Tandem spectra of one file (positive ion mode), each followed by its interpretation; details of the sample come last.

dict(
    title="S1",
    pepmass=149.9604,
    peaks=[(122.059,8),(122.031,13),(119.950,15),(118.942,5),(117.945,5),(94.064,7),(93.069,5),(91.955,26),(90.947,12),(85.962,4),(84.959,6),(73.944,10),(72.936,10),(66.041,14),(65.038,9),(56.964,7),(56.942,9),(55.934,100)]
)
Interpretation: Likely iron adduct ion: FeC2H6O4+. Retention time: 1285 s.

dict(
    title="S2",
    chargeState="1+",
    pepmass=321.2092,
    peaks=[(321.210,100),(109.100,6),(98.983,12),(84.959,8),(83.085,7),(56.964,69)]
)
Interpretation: Low-mass fragments fit 109.100 C8H13+, 83.085 C6H11+. No formula scored well. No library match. Retention time: 1287 s.

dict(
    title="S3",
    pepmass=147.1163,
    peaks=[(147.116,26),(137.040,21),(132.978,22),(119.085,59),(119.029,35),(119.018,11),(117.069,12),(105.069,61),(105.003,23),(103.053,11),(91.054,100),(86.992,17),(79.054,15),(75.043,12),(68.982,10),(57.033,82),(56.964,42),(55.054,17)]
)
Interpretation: Tentative composition C11H15+. Possibly formed in the source. Retention time: 1288 s.

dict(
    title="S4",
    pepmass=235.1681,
    peaks=[(235.168,89,"C15H23O2+ (precursor)"),(179.106,42,"C11H15O2+ (loss of C4H8)"),(133.100,6,"C10H13+"),(119.085,7,"C9H11+"),(109.101,8,"C8H13+"),(107.084,9,"C8H11+"),(105.069,8,"C8H9+"),(95.085,14,"C7H11+"),(93.069,13,"C7H9+"),(91.054,7,"C7H7+"),(84.959,29),(81.069,18,"C6H9+"),(79.054,8,"C6H7+"),(69.069,7,"C5H9+"),(67.054,16,"C5H7+"),(57.069,100,"C4H9+"),(56.964,10),(55.054,10,"C4H7+")]
)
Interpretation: Tentatively 3,5-Ditert-butyl-4-hydroxybenzaldehyde, CC(C)(C)c1cc(C=O)cc(C(C)(C)C)c1O or a related isomer (C15H22O2, [M+H]+). Retention time: 1283 s.
Ranked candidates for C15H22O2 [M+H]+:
3,5-Ditert-butyl-4-hydroxybenzaldehyde, CC(C)(C)c1cc(C=O)cc(C(C)(C)C)c1O, p=0.13
3,5-Di-tert-butylsalicylaldehyde, CC(C)(C)c1cc(C=O)c(O)c(C(C)(C)C)c1, p=0.12
something else, p=0.75

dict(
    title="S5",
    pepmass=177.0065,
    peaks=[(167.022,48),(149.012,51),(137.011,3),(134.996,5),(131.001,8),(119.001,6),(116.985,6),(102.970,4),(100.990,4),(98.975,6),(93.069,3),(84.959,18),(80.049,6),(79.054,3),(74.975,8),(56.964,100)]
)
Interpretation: Likely calcium adduct ion: CaC4H9O5+. Retention time: 1287 s.

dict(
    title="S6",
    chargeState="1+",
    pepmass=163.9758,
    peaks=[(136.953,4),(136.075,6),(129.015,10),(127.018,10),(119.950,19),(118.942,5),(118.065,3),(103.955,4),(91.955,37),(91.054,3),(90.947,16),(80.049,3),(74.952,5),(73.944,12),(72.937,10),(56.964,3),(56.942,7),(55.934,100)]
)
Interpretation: Reads as inorganic or metal-containing ion. Retention time: 1283 s.

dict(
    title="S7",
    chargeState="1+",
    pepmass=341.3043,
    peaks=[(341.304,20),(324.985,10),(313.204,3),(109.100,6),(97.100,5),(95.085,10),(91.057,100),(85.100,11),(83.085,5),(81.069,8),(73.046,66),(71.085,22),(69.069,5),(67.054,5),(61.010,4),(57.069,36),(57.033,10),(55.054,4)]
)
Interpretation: Ion formula C21H41O3+; adduct and structure open. A better scan would help confirm this. Some main peaks are unassigned, so the spectrum may be mixed. Retention time: 1287 s.

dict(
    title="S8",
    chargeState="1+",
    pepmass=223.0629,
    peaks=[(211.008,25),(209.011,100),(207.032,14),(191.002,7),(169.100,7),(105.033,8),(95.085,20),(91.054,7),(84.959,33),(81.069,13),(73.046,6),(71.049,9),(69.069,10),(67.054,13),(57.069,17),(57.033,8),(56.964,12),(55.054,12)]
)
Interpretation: Low-mass fragments fit 95.085 C7H11+, 91.054 C7H7+, 81.069 C6H9+, 71.049 C4H7O+, 69.069 C5H9+, 67.054 C5H7+, 57.069 C4H9+, 57.033 C3H5O+, 55.054 C4H7+. No formula scored well. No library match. Retention time: 1287 s.

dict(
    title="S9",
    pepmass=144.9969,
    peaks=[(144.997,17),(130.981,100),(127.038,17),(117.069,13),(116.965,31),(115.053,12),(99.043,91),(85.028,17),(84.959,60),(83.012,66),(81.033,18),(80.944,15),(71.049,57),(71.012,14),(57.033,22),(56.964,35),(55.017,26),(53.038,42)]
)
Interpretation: Reads as inorganic or metal-containing ion. A better scan would help confirm this. Retention time: 1286 s.

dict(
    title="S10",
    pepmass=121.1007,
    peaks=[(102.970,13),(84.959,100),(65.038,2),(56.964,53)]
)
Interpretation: Ion formula C9H13+; adduct and structure open. Possibly formed in the source. Some main peaks are unassigned, so the spectrum may be mixed. Retention time: 1288 s.

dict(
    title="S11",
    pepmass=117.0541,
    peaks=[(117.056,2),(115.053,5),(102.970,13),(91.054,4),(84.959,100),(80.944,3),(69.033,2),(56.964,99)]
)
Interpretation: Tentative composition C5H9O3+. The call may need more than this one scan. Some main peaks are unassigned, so the spectrum may be mixed. Retention time: 1286 s.

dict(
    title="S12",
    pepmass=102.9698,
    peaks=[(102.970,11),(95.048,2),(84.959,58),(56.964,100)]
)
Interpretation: Likely calcium adduct ion: CaCH3O3+. Retention time: 1286 s.

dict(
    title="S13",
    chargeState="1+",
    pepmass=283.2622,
    peaks=[(283.262,28,"C18H35O2+ (precursor)"),(268.977,100),(266.998,20),(135.116,20,"C10H15+"),(121.100,17,"C9H13+"),(109.100,18,"C8H13+"),(107.085,20,"C8H11+"),(97.100,32,"C7H13+"),(97.064,18,"C6H9O+"),(95.085,35,"C7H11+"),(85.101,22,"C6H13+"),(83.085,50,"C6H11+"),(81.069,35,"C6H9+"),(71.085,50,"C5H11+"),(69.069,60,"C5H9+"),(67.054,17,"C5H7+"),(57.069,81,"C4H9+"),(55.054,43,"C4H7+")]
)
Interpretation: Ion formula C18H35O2+; adduct and structure open. Retention time: 1285 s.

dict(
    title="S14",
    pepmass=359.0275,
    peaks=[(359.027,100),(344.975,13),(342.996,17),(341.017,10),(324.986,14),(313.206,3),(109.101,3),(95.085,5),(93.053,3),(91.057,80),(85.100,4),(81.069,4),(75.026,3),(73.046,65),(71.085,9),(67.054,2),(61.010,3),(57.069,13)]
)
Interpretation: Low-mass fragments fit 95.085 C7H11+, 81.069 C6H9+, 71.085 C5H11+, 57.069 C4H9+. No formula scored well. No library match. Retention time: 1287 s.

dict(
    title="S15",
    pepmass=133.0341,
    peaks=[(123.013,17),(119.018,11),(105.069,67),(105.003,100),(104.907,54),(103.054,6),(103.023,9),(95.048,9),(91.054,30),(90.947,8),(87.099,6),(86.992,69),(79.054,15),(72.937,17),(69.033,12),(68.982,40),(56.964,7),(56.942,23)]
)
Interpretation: Likely magnesium adduct ion: MgC3H9O4+. Retention time: 1287 s.

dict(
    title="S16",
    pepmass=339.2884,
    peaks=[(339.289,53,"C21H39O3+ (precursor)"),(321.209,100),(311.188,22),(268.882,15),(121.101,19,"C9H13+"),(109.101,13,"C8H13+"),(97.101,31,"C7H13+"),(95.085,49,"C7H11+"),(91.057,16),(83.085,55,"C6H11+"),(81.069,39,"C6H9+"),(71.085,15,"C5H11+"),(69.069,56,"C5H9+"),(67.054,25,"C5H7+"),(57.070,32,"C4H9+"),(57.033,29,"C3H5O+"),(56.964,32),(55.054,50,"C4H7+")]
)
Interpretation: Ion formula C21H39O3+; adduct and structure open. Likely class: Glycerolipids. Retention time: 1287 s.

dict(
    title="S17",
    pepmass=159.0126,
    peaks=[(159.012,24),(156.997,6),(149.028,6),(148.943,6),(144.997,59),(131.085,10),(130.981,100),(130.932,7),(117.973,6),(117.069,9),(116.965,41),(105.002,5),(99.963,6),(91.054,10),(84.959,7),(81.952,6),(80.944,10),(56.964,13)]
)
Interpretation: Mass differences fit C2H4 to 130.981, C3H6 to 116.965. No formula scored well. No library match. Retention time: 1286 s.

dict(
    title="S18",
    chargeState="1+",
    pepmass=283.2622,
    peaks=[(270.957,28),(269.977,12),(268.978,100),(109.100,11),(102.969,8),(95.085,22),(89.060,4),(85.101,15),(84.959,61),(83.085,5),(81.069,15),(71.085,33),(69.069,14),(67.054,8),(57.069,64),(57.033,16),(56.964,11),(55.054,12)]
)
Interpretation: Tentative composition C18H35O2+. Some main peaks are unassigned, so the spectrum may be mixed. Retention time: 1286 s.

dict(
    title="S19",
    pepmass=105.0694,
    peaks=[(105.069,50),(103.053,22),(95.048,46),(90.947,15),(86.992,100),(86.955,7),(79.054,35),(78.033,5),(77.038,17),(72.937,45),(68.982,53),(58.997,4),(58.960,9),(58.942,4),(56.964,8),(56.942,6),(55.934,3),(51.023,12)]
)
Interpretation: Tentative composition C8H9+. Possibly formed in the source. Retention time: 1286 s.

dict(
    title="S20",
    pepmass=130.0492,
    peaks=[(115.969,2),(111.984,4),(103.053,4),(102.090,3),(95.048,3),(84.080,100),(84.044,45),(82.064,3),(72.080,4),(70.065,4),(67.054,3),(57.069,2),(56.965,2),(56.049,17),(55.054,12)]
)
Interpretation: Ion C5H8NO3+, likely [M+H]+ of C5H7NO3; structure open. Retention time: 1284 s.

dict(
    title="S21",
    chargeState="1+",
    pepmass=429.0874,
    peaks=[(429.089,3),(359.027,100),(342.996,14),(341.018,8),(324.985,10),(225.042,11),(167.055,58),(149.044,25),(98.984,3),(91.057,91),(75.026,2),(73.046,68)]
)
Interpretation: Reads as siloxane background ion. Retention time: 1288 s.

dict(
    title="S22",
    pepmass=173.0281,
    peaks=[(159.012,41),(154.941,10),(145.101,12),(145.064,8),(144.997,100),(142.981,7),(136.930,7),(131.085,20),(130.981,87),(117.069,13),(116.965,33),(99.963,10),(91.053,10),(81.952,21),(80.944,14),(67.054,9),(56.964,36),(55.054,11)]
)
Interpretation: Reads as inorganic or metal-containing ion. A better scan would help confirm this. Retention time: 1286 s.

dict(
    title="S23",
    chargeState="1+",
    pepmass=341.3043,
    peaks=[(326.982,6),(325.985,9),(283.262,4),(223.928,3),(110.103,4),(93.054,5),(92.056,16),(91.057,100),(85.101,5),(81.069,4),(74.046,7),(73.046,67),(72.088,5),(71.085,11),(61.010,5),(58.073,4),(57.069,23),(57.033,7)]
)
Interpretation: Ion formula C21H41O3+; adduct and structure open. A better scan would help confirm this. Some main peaks are unassigned, so the spectrum may be mixed. Retention time: 1288 s.

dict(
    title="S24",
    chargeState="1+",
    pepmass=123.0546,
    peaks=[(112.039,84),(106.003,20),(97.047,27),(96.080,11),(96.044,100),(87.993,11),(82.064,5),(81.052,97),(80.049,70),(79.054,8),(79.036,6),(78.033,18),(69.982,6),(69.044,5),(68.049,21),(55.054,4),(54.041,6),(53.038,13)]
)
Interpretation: Ion C6H7N2O+, likely [M+H]+ of C6H6N2O; structure open. Some main peaks are unassigned, so the spectrum may be mixed. Retention time: 1283 s.

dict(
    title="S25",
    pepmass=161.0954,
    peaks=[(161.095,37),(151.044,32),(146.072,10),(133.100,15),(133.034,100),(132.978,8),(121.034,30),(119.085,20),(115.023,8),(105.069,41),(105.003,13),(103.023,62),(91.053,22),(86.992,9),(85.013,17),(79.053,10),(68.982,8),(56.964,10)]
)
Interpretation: Ion formula C11H13O+; adduct and structure open. A better scan would help confirm this. Some main peaks are unassigned, so the spectrum may be mixed. Retention time: 1285 s.

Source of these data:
Instrument: Orbitrap Fusion Lumos
Run type: blank
Method: C18 HSS T3, positive mode
Project: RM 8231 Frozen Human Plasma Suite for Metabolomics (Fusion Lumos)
